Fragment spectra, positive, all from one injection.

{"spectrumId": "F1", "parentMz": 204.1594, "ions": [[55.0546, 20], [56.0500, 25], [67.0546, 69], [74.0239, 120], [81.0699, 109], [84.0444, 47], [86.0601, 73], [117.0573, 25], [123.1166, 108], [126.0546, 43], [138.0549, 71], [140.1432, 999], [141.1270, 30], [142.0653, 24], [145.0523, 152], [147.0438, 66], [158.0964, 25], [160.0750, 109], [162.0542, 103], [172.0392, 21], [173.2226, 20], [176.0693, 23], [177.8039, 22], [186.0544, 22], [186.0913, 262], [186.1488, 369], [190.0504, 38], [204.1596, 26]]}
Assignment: C10H22NO3+; most likely C10H21NO3 as [M+H]+. No structure assigned. Likely class: Carboxylic acids and derivatives. Confidence 0.79. Observed at 136 s.
Peaks:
67.0546 C5H7+ loss of C5H15NO3
74.0239 C2H4NO2+ loss of C8H18O
81.0699 C6H9+ loss of C4H13NO3
84.0444 C4H6NO+ loss of C6H16O2
86.0601 C4H8NO+ loss of C6H14O2
123.1166 C9H15+ loss of CH7NO3
140.1432 C9H18N+ loss of CH2O2 + H2O
186.1488 C10H20NO2+ loss of H2O
204.1596 C10H22NO3+ precursor

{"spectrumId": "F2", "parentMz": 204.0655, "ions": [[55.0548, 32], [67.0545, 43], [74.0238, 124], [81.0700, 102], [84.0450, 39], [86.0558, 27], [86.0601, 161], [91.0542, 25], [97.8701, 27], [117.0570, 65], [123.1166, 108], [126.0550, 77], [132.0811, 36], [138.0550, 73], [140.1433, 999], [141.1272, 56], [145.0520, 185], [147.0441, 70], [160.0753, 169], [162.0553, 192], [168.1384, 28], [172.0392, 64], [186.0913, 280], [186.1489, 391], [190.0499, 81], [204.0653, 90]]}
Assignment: Tentative composition C11H10NO3+. Much of the strong signal is not assigned to this ion. Observed at 135 s.

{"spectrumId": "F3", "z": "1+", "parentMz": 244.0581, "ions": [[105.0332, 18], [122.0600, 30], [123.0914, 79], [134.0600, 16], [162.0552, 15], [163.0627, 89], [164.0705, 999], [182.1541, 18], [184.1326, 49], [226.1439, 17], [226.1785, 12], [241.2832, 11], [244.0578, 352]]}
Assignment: Formula candidates: C11H11NNaO4+ 0.25. Observed at 134 s.

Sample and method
Source given for the study: environmental samples
Acquired on: Q Exactive
Method: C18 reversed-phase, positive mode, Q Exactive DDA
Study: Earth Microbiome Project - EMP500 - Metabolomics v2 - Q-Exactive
